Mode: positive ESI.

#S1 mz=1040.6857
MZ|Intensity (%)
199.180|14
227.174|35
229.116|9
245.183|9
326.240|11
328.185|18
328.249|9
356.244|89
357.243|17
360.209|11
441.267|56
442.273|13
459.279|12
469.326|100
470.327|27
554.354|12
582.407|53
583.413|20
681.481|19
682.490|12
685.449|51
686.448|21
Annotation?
Tentatively CC(C)CCCCCCCCC(O)CC(=O)NC(CCC(=O)O)C(=O)NC(CC(C)C)C(=O)NC(CC(C)C)C(=O)NC(C(=O)NC(CC(=O)O)C(=O)NC(CC(C)C)C(=O)NC(CC(C)C)C(=O)O)C(C)C or a related isomer (C52H93N7O14, [M+H]+). Class: Carboxylic acids and derivatives. (p = 0.51). Retention 6.9 min.
Annotated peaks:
- 326.240 C12H32N5O5+
- 229.116 C5H17N4O6+
- 199.180 C11H23N2O+
Possible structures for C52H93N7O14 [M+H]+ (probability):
- 10% CC(C)CCCCCCCCC(O)CC(=O)NC(CCC(=O)O)C(=O)NC(CC(C)C)C(=O)NC(CC(C)C)C(=O)NC(C(=O)NC(CC(=O)O)C(=O)NC(CC(C)C)C(=O)NC(CC(C)C)C(=O)O)C(C)C
- 8% Gageostatin A, CCC(C)CCCCCCCC(O)CC(=O)NC(CCC(=O)O)C(=O)NC(CC(C)C)C(=O)NC(CC(C)C)C(=O)NC(C(=O)NC(CC(=O)O)C(=O)NC(CC(C)C)C(=O)NC(CC(C)C)C(=O)O)C(C)C
- 7% CCCCCCCCCCCC(O)CC(=O)NC(CCC(=O)O)C(=O)NC(CC(C)C)C(=O)NC(CC(C)C)C(=O)NC(C(=O)NC(CC(=O)O)C(=O)NC(CC(C)C)C(=O)NC(CC(C)C)C(=O)O)C(C)C
- 75% something else

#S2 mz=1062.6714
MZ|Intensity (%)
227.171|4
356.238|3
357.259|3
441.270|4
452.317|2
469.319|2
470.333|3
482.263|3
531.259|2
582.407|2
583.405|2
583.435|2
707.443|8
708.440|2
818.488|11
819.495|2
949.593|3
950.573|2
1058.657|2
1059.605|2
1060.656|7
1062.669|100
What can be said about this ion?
Ion C52H93N7NaO14+, likely [M+Na]+ of C52H93N7O14; structure open. Class: Carboxylic acids and derivatives. Another ion of the same compound would help confirm this. (p = 0.90). Retention 6.9 min.

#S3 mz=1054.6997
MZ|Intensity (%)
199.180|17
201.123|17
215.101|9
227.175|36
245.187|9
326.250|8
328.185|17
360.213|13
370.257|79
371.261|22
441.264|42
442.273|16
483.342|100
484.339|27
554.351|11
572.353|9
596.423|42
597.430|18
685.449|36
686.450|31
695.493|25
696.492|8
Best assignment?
Tentatively CCC(C)CCCCCCCCC(O)CC(=O)NC(CCC(=O)O)C(=O)NC(CC(C)C)C(=O)NC(CC(C)C)C(=O)NC(C(=O)NC(CC(=O)O)C(=O)NC(CC(C)C)C(=O)NC(CC(C)C)C(=O)O)C(C)C or a related isomer (C53H95N7O14, [M+H]+). (p = 0.52). Retention 7.1 min.
Annotated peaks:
- 245.187 C12H25N2O3+
- 215.101 C4H15N4O6+
- 201.123 C9H17N2O3+
- 199.180 C11H23N2O+
Possible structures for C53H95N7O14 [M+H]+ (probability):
- 10% Gageostatin B, CCC(C)CC(C)CCCCCC(O)CC(=O)NC(CCC(=O)O)C(=O)NC(CC(C)C)C(=O)NC(CC(C)C)C(=O)NC(C(=O)NC(CC(=O)O)C(=O)NC(CC(C)C)C(=O)NC(CC(C)C)C(=O)O)C(C)C
- 9% CCC(C)CCCCCCCCC(O)CC(=O)NC(CCC(=O)O)C(=O)NC(CC(C)C)C(=O)NC(CC(C)C)C(=O)NC(C(=O)NC(CC(=O)O)C(=O)NC(CC(C)C)C(=O)NC(CC(C)C)C(=O)O)C(C)C
- 8% CC(C)CCCCCCCCCC(O)CC(=O)NC(CCC(=O)O)C(=O)NC(CC(C)C)C(=O)NC(CC(C)C)C(=O)NC(C(=O)NC(CC(=O)O)C(=O)NC(CC(C)C)C(=O)NC(CC(C)C)C(=O)O)C(C)C
- 73% something else

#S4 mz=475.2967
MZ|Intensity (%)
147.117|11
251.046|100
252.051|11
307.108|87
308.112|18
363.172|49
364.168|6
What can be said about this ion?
Ion C28H44O4P+, likely [M+H]+ of C28H43O4P; structure open. (p = 0.88). Retention 7.1 min.
Annotated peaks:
- 363.172 C20H28O4P+ loss of C8H16
- 307.108 C16H20O4P+ loss of C12H24
- 251.046 C12H12O4P+
- 147.117 C11H15+
Possible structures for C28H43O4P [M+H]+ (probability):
- 30% bis(2,4-ditert-butylphenyl) hydrogen phosphate, CC(C)(C)c1ccc(OP(=O)(O)Oc2ccc(C(C)(C)C)cc2C(C)(C)C)c(C(C)(C)C)c1
- 7% bis(2,6-ditert-butylphenyl) hydrogen phosphate, CC(C)(C)c1cccc(C(C)(C)C)c1OP(=O)(O)Oc1c(C(C)(C)C)cccc1C(C)(C)C
- 4% CC(C)(C)CC(C)(C)c1ccc(OP(=O)(O)Oc2ccc(C(C)(C)CC(C)(C)C)cc2)cc1
- 3% bis(3,5-ditert-butylphenyl) hydrogen phosphate, CC(C)(C)c1cc(OP(=O)(O)Oc2cc(C(C)(C)C)cc(C(C)(C)C)c2)cc(C(C)(C)C)c1
- 56% something else

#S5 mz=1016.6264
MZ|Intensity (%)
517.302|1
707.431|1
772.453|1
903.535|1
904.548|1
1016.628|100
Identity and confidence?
Tentatively Lipopeptide NO, CC(C)CCCCCCC1CC(=O)NC(CCC(=O)O)C(=O)NC(CC(C)C)C(=O)NC(CC(C)C)C(=O)NC(C(C)C)C(=O)NC(CC(=O)O)C(=O)NC(CC(C)C)C(=O)NC(CC(C)C)C(=O)O1 or a related isomer (C50H87N7O13, [M+Na]+). Class: Peptidomimetics. Another ion of the same compound would help confirm this. (p = 0.52). Retention 7.2 min.

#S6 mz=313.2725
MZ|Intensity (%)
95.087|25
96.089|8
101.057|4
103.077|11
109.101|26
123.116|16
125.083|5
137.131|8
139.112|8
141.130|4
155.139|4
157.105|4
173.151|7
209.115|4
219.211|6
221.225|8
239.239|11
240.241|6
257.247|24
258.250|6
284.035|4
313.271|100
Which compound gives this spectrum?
Formula candidates: C19H37O3+, score 0.61. Under C19H37O3+: fragment formulas: 257.247 C16H33O2+, 239.239 C16H31O+, 219.211 C16H27+, 139.112 C9H15O+, 109.101 C8H13+, 103.077 C5H11O2+, 95.087 C7H11+. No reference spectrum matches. Retention 7.3 min.

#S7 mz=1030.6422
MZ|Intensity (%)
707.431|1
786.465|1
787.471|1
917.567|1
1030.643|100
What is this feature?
Likely Surfactin A, CC(C)CCCCCCCC1CC(=O)NC(CCC(=O)O)C(=O)NC(CC(C)C)C(=O)NC(CC(C)C)C(=O)NC(C(C)C)C(=O)NC(CC(=O)O)C(=O)NC(CC(C)C)C(=O)NC(CC(C)C)C(=O)O1 or a close isomer (C51H89N7O13, [M+Na]+). This scan alone may not settle the call. (p = 0.77). Retention 7.3 min.
Possible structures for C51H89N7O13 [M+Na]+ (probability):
- 31% Surfactin A, CC(C)CCCCCCCC1CC(=O)NC(CCC(=O)O)C(=O)NC(CC(C)C)C(=O)NC(CC(C)C)C(=O)NC(C(C)C)C(=O)NC(CC(=O)O)C(=O)NC(CC(C)C)C(=O)NC(CC(C)C)C(=O)O1
- 7% CCC(C)CCCCCCC1CC(=O)NC(CCC(=O)O)C(=O)NC(CC(C)C)C(=O)NC(CC(C)C)C(=O)NC(C(C)C)C(=O)NC(CC(=O)O)C(=O)NC(CC(C)C)C(=O)NC(CC(C)C)C(=O)O1
- 3% Gageostatin C, CCC(C)CC(C)CCCC=CC(=O)NC(CCC(=O)O)C(=O)NC(CC(C)C)C(=O)NC(CC(C)C)C(=O)NC(C(=O)NC(CC(=O)O)C(=O)NC(CC(C)C)C(=O)NC(CC(C)C)C(=O)O)C(C)C
- 59% something else

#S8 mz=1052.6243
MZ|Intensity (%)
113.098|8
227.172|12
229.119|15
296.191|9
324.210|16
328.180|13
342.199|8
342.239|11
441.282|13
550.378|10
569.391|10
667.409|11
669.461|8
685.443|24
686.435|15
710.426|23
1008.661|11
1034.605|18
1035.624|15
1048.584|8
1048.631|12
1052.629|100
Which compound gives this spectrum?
No formula scored well. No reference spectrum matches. Retention 7.4 min.

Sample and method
Species: Bacillus subtilis
Mass spectrometer: maXis
Sample: genotype: morphotype S; strain: EA-CB0015
Dataset: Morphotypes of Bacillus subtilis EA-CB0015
